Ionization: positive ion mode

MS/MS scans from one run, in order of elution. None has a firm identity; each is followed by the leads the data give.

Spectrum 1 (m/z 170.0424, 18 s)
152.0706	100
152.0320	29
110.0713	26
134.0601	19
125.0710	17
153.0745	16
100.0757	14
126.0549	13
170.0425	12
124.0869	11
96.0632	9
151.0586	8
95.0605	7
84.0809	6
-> The ion is C5H9NNaO4+. Some main peaks are unassigned, so the spectrum may be mixed.

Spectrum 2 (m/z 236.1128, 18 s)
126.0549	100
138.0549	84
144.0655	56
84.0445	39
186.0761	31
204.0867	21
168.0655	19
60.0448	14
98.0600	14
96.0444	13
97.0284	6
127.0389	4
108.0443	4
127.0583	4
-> Likely Methyl 2-acetamido-2-deoxy-glucopyranoside, COC1OC(CO)C(O)C(O)C1NC(C)=O or a close isomer (C9H17NO6, [M+H]+).
Structure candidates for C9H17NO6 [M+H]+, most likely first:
0.30 Methyl 2-acetamido-2-deoxy-glucopyranoside, COC1OC(CO)C(O)C(O)C1NC(C)=O
0.04 COC1OC(CO)C(O)C(NC(C)=O)C1O
0.03 COC1OC(C(O)CO)C(O)C1NC(C)=O
0.63 other
Fragment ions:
60.0448 C2H6NO+
84.0445 C4H6NO+
96.0444 C5H6NO+
97.0284 C5H5O2+
98.0600 C5H8NO+
126.0549 C6H8NO2+
127.0389 C6H7O3+
138.0549 C7H8NO2+ (loss of C2H10O4)
144.0655 C6H10NO3+ (loss of C3H8O3)
168.0655 C8H10NO3+ (loss of CH8O3)
186.0761 C8H12NO4+ (loss of CH6O2)
204.0867 C8H14NO5+ (loss of CH4O)

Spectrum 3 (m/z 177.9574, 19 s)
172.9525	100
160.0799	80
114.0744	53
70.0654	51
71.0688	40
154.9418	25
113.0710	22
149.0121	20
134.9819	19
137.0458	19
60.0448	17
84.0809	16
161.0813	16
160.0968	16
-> Likely inorganic or metal-containing ion. This scan alone may not settle the call.

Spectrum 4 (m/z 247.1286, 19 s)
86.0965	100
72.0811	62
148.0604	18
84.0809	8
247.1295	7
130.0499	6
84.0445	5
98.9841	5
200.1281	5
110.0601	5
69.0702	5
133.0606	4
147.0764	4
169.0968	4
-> C10H19N2O5+; most likely C10H18N2O5 as [M+H]+. No structure assigned.
Structure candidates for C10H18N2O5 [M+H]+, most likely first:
0.13 Ile-Asp, CCC(C)C(N)C(=O)NC(CC(=O)O)C(=O)O
0.11 Leu-Asp, CC(C)CC(N)C(=O)NC(CC(=O)O)C(=O)O
0.07 Asp-Ile, CCC(C)C(NC(=O)C(N)CC(=O)O)C(=O)O
0.69 other
Fragment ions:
69.0702 C5H9+
72.0811 C4H10N+
84.0445 C4H6NO+
84.0809 C5H10N+
86.0965 C5H12N+
110.0601 C6H8NO+
130.0499 C5H8NO3+
133.0606 C4H9N2O3+
147.0764 C5H11N2O3+
148.0604 C5H10NO4+ (loss of C5H9NO)
247.1295 precursor

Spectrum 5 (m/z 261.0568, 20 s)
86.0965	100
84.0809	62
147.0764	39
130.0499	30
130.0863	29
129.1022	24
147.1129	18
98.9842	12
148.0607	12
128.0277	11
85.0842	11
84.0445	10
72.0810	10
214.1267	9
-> No confident match or formula.

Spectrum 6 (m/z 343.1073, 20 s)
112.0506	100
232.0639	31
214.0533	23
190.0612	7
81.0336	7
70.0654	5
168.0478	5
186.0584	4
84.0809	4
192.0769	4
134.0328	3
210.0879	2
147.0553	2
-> C13H19N4O5S+; most likely C13H18N4O5S as [M+H]+. No structure assigned. Class: Carboxylic acids and derivatives.
Structure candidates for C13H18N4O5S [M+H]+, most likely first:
0.44 Nc1ccn(C2OC(CSCCC(N)C(=O)O)=CC2O)c(=O)n1
0.56 other
Fragment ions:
70.0654 C4H8N+
81.0336 C5H5O+
112.0506 C4H6N3O+
168.0478 C8H10NOS+
190.0612 C9H8N3O2+
214.0533 C9H12NO3S+
232.0639 C9H14NO4S+

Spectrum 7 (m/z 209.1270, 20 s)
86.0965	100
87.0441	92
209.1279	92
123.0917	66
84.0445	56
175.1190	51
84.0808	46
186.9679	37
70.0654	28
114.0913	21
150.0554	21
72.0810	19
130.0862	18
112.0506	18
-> Tentative composition C11H17N2O2+. This scan alone may not settle the call.
Fragment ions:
70.0654 C4H8N+
72.0810 C4H10N+
84.0445 C4H6NO+
84.0808 C5H10N+
86.0965 C5H12N+
87.0441 C4H7O2+
114.0913 C6H12NO+ (loss of C5H5NO)
123.0917 C7H11N2+ (loss of C4H6O2)
130.0862 C6H12NO2+ (loss of C5H5N)
150.0554 C8H8NO2+ (loss of C3H9N)
209.1279 precursor

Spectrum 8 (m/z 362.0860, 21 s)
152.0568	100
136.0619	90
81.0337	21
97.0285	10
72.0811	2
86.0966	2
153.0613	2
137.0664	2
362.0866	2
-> Tentative composition C11H17N5O7P+. Class: Purine nucleotides.
Structure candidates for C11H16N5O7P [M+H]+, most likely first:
0.30 COP(=O)(O)OC1C(CO)OC(n2cnc3c(N)ncnc32)C1O
0.03 COP(=O)(O)OCC1OC(n2cnc3c(N)ncnc32)C(O)C1O
0.67 other
Fragment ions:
81.0337 C5H5O+
97.0285 C5H5O2+
136.0619 C5H6N5+
152.0568 C5H6N5O+
362.0866 precursor

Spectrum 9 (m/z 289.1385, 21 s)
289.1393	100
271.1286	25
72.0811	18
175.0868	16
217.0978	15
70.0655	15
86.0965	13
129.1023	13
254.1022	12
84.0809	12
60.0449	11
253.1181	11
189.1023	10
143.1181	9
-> Tentative composition C12H21N2O6+. This scan alone may not settle the call.
Fragment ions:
60.0449 C2H6NO+
70.0655 C4H8N+
72.0811 C4H10N+
84.0809 C5H10N+
86.0965 C5H12N+
129.1023 C6H13N2O+
143.1181 C7H15N2O+
175.0868 C10H11N2O+
189.1023 C11H13N2O+
217.0978 C12H13N2O2+ (loss of H8O4)
253.1181 C12H17N2O4+ (loss of 2 H2O)
254.1022 C12H16NO5+ (loss of H2O + NH3)
271.1286 C12H19N2O5+ (loss of H2O)
289.1393 precursor

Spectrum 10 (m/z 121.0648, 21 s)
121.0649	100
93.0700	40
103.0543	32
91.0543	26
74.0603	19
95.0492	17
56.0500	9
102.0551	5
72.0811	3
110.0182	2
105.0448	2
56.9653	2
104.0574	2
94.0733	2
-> The ion is C8H9O+. This scan alone may not settle the call.
Fragment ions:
91.0543 C7H7+ (loss of CH2O)
93.0700 C7H9+ (loss of CO)
95.0492 C6H7O+ (loss of C2H2)
103.0543 C8H7+ (loss of H2O)
121.0649 precursor

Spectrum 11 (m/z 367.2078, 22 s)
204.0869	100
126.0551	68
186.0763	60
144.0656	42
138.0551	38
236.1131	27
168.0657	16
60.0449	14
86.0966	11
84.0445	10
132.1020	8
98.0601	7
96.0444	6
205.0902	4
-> Low-mass fragments fit 144.0656 C6H10NO3+, 86.0966 C5H12N+, 84.0445 C4H6NO+, 60.0449 C2H6NO+. Formula candidates: C15H31N2O8+ (score 0.23, explains 93%).

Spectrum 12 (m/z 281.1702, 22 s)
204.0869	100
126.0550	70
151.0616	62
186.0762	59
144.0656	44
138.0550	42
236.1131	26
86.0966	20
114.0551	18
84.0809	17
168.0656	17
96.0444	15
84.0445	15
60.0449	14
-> Tentative composition C11H25N2O6+.
Structure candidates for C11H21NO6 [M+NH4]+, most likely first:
0.23 CC(=O)NC1C(OC(C)C)OC(CO)C(O)C1O
0.09 CCCOC1OC(CO)C(O)C(O)C1NC(C)=O
0.68 other
Fragment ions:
60.0449 C2H6NO+
84.0445 C4H6NO+
84.0809 C5H10N+
86.0966 C5H12N+
96.0444 C5H6NO+
114.0551 C5H8NO2+
126.0550 C6H8NO2+
138.0550 C7H8NO2+
144.0656 C6H10NO3+
168.0656 C8H10NO3+
186.0762 C8H12NO4+ (loss of C3H13NO2)
204.0869 C8H14NO5+ (loss of C3H11NO)
236.1131 C9H18NO6+ (loss of C2H7N)

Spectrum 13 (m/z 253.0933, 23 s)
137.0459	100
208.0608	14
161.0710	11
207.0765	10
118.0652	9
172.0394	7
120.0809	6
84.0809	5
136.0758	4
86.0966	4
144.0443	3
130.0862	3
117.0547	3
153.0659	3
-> Tentatively Deoxyinosine, O=c1[nH]cnc2c1ncn2C1CC(O)C(CO)O1 or a related isomer (C10H12N4O4, [M+H]+). Class: Purine nucleosides.
Structure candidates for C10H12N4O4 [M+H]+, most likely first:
0.37 Deoxyinosine, O=c1[nH]cnc2c1ncn2C1CC(O)C(CO)O1
0.03 1-[4-hydroxy-5-(hydroxymethyl)oxolan-2-yl]-7H-purin-6-one, O=c1c2[nH]cnc2ncn1C1CC(O)C(CO)O1
0.60 other
Fragment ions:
84.0809 C5H10N+
118.0652 C8H8N+
120.0809 C8H10N+
137.0459 C5H5N4O+
161.0710 C9H9N2O+ (loss of CH4N2O3)

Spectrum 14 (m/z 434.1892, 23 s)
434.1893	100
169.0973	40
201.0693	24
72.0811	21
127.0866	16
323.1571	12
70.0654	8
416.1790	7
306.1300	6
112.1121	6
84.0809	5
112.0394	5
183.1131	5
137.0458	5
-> C17H32N5O4S2+; most likely C17H31N5O4S2 as [M+H]+. No structure assigned. Class: Carboxylic acids and derivatives.
Fragment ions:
70.0654 C4H8N+
72.0811 C4H10N+
84.0809 C5H10N+
112.0394 C5H6NO2+
112.1121 C7H14N+
127.0866 C6H11N2O+
169.0973 C8H13N2O2+
183.1131 C9H15N2O2+
306.1300 C12H24N3O2S2+
323.1571 C12H27N4O2S2+
416.1790 C17H30N5O3S2+ (loss of H2O)
434.1893 precursor

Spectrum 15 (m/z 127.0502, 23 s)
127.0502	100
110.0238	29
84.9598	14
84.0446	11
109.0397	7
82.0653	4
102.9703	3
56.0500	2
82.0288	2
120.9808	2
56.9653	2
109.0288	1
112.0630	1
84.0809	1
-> [M+H]+ of C5H6N2O2, probably Thymine, Cc1cnc(O)nc1O. Class: Diazines.
Structure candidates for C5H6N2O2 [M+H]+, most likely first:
0.81 Thymine, Cc1cnc(O)nc1O
0.03 5-methyl-1,2-dihydropyridazine-3,4-dione, Cc1c[nH][nH]c(=O)c1=O
0.16 other
Fragment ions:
56.0500 C3H6N+ (loss of C2HNO2)
82.0288 C4H4NO+ (loss of CH3NO)
84.0446 C4H6NO+ (loss of HNCO)
109.0397 C5H5N2O+ (loss of H2O)
110.0238 C5H4NO2+ (loss of NH3)
127.0502 precursor

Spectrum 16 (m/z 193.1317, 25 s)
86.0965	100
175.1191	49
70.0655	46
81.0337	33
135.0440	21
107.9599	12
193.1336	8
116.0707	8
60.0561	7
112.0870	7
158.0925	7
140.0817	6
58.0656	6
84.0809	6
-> Low-mass fragments fit 86.0965 C5H12N+, 84.0809 C5H10N+, 70.0655 C4H8N+, 58.0656 C3H8N+. Often a marker: 86.0965 (leucine or isoleucine immonium), 70.0655 (proline immonium); isomers are possible.

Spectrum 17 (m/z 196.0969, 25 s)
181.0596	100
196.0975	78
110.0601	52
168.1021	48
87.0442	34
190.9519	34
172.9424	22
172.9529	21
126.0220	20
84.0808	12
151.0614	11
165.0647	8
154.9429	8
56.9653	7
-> Tentative composition C10H14NO3+.

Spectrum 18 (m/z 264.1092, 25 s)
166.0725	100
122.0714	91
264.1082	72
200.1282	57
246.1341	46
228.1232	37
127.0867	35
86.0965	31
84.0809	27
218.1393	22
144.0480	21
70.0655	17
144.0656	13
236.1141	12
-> Tentative composition C11H14N5O3+. This ion alone may not settle the call.
Fragment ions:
70.0655 C4H8N+
84.0809 C5H10N+
122.0714 C6H8N3+
127.0867 C6H11N2O+
144.0656 C6H10NO3+
166.0725 C6H8N5O+ (loss of C5H6O2)
236.1141 C10H14N5O2+ (loss of CO)
264.1082 precursor

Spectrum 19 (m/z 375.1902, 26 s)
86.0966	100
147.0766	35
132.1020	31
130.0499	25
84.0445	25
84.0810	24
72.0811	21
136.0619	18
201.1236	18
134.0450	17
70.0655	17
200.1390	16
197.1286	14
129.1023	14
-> Tentatively Leu-Asp-Gln, CC(C)CC(N)C(=O)NC(CC(=O)O)C(=O)NC(CCC(N)=O)C(=O)O or a related isomer (C15H26N4O7, [M+H]+). Class: Polypeptides.
Structure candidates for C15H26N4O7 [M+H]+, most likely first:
0.16 Leu-Asp-Gln, CC(C)CC(N)C(=O)NC(CC(=O)O)C(=O)NC(CCC(N)=O)C(=O)O
0.84 other
Fragment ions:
70.0655 C4H8N+
72.0811 C4H10N+
84.0445 C4H6NO+
84.0810 C5H10N+
86.0966 C5H12N+
129.1023 C6H13N2O+
130.0499 C5H8NO3+
132.1020 C6H14NO2+
134.0450 C4H8NO4+
147.0766 C5H11N2O3+
197.1286 C10H17N2O2+
200.1390 C9H18N3O2+
201.1236 C9H17N2O3+

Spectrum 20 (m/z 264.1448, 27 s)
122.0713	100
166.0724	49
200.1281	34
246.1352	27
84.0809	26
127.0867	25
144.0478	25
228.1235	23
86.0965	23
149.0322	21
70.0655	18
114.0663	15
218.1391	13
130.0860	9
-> C11H22NO6+; most likely C11H21NO6 as [M+H]+. No structure assigned.

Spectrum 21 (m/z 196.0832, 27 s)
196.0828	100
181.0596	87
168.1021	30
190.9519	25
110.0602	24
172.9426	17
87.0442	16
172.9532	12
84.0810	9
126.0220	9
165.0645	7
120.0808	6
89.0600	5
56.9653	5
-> Tentative composition C7H10N5O2+. The call may need more than this one scan.
Fragment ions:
84.0810 C5H10N+
87.0442 C4H7O2+
181.0596 C6H7N5O2+•
196.0828 precursor

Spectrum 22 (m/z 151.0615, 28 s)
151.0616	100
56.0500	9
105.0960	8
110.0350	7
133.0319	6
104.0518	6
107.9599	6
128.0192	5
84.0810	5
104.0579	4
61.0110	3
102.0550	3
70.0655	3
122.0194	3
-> The ion is C6H7N4O+.

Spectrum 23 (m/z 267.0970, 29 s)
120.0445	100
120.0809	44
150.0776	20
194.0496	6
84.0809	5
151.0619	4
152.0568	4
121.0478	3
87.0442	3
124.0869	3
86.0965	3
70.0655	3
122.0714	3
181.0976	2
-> [M+H]+ of C12H14N2O5, probably Aminobenzoyl-glutamate, Nc1ccc(C(=O)NC(CCC(=O)O)C(=O)O)cc1. Class: Carboxylic acids and derivatives.
Structure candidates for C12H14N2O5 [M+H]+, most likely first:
0.76 Aminobenzoyl-glutamate, Nc1ccc(C(=O)NC(CCC(=O)O)C(=O)O)cc1
0.24 other
Fragment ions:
84.0809 C5H10N+
120.0445 C7H6NO+
120.0809 C8H10N+

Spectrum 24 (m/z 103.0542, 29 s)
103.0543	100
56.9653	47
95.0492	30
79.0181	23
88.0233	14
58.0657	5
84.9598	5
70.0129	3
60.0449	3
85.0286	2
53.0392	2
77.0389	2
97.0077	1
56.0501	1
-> Tentative composition C8H7+. May be an in-source fragment. Some main peaks are unassigned, so the spectrum may be mixed.

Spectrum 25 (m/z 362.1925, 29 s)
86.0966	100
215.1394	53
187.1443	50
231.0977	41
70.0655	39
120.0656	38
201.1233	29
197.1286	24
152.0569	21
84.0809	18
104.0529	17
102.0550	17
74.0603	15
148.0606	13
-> Tentatively Leu-Thr-Glu, CC(C)CC(N)C(=O)NC(C(=O)NC(CCC(=O)O)C(=O)O)C(C)O or a related isomer (C15H27N3O7, [M+H]+). Class: Polypeptides.
Structure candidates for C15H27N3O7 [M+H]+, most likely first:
0.09 Leu-Glu-Thr, CC(C)CC(N)C(=O)NC(CCC(=O)O)C(=O)NC(C(=O)O)C(C)O
0.05 Ile-Glu-Thr, CCC(C)C(N)C(=O)NC(CCC(=O)O)C(=O)NC(C(=O)O)C(C)O
0.04 Leu-Thr-Glu, CC(C)CC(N)C(=O)NC(C(=O)NC(CCC(=O)O)C(=O)O)C(C)O
0.82 other
Fragment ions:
70.0655 C4H8N+
74.0603 C3H8NO+
84.0809 C5H10N+
86.0966 C5H12N+
102.0550 C4H8NO2+
120.0656 C4H10NO3+
148.0606 C5H10NO4+
187.1443 C9H19N2O2+
197.1286 C10H17N2O2+
201.1233 C9H17N2O3+
215.1394 C10H19N2O3+
231.0977 C9H15N2O5+

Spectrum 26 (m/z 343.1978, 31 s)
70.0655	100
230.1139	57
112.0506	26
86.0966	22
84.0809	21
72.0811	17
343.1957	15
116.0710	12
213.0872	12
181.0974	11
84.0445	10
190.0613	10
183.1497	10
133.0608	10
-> C15H27N4O5+; most likely C15H26N4O5 as [M+H]+. No structure assigned. This scan alone may not settle the call.
Structure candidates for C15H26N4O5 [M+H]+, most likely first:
0.05 Leu-Asn-Pro, CC(C)CC(N)C(=O)NC(CC(N)=O)C(=O)N1CCCC1C(=O)O
0.03 Gln-Val-Pro, CC(C)C(NC(=O)C(N)CCC(N)=O)C(=O)N1CCCC1C(=O)O
0.03 Asn-Ile-Pro, CCC(C)C(NC(=O)C(N)CC(N)=O)C(=O)N1CCCC1C(=O)O
0.89 other
Fragment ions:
70.0655 C4H8N+
72.0811 C4H10N+
84.0445 C4H6NO+
84.0809 C5H10N+
86.0966 C5H12N+
112.0506 C4H6N3O+
116.0710 C5H10NO2+
133.0608 C4H9N2O3+
181.0974 C9H13N2O2+
183.1497 C10H19N2O+
213.0872 C9H13N2O4+
230.1139 C9H16N3O4+
343.1957 precursor

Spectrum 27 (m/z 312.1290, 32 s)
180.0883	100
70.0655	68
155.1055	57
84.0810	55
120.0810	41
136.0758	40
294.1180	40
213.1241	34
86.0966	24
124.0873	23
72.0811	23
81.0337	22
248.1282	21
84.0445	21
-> Tentative composition C11H22NO9+. This ion alone may not settle the call.
Fragment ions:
70.0655 C4H8N+
72.0811 C4H10N+
81.0337 C5H5O+
84.0445 C4H6NO+
84.0810 C5H10N+
86.0966 C5H12N+
120.0810 C8H10N+
136.0758 C8H10NO+
294.1180 C11H20NO8+ (loss of H2O)

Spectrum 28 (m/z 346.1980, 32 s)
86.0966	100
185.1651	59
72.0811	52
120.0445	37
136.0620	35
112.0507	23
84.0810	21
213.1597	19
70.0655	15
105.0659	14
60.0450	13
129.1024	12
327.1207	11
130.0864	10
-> C15H28N3O6+; most likely C15H27N3O6 as [M+H]+. No structure assigned. Class: Polypeptides.
Structure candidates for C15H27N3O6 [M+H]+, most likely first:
0.11 Val-Leu-Asp, CC(C)CC(NC(=O)C(N)C(C)C)C(=O)NC(CC(=O)O)C(=O)O
0.05 Val-Ile-Asp, CCC(C)C(NC(=O)C(N)C(C)C)C(=O)NC(CC(=O)O)C(=O)O
0.03 Leu-Val-Asp, CC(C)CC(N)C(=O)NC(C(=O)NC(CC(=O)O)C(=O)O)C(C)C
0.81 other
Fragment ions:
60.0450 C2H6NO+
70.0655 C4H8N+
72.0811 C4H10N+
84.0810 C5H10N+
86.0966 C5H12N+
105.0659 C3H9N2O2+
112.0507 C4H6N3O+
120.0445 C7H6NO+
129.1024 C6H13N2O+
130.0864 C6H12NO2+
185.1651 C10H21N2O+
213.1597 C11H21N2O2+

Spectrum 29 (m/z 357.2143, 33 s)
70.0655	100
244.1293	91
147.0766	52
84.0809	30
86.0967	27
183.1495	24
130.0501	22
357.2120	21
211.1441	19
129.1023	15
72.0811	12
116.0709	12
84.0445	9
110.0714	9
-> Tentatively Ile-Pro-Gln, CCC(C)C(N)C(=O)N1CCCC1C(=O)NC(CCC(N)=O)C(=O)O or a related isomer (C16H28N4O5, [M+H]+).
Structure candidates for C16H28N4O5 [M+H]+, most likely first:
0.24 Leu-Pro-Gln, CC(C)CC(N)C(=O)N1CCCC1C(=O)NC(CCC(N)=O)C(=O)O
0.15 Ile-Pro-Gln, CCC(C)C(N)C(=O)N1CCCC1C(=O)NC(CCC(N)=O)C(=O)O
0.61 other
Fragment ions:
70.0655 C4H8N+
72.0811 C4H10N+
84.0445 C4H6NO+
84.0809 C5H10N+
86.0967 C5H12N+
110.0714 C5H8N3+
116.0709 C5H10NO2+
129.1023 C6H13N2O+
130.0501 C5H8NO3+
147.0766 C5H11N2O3+
183.1495 C10H19N2O+
211.1441 C11H19N2O2+
244.1293 C10H18N3O4+
357.2120 precursor
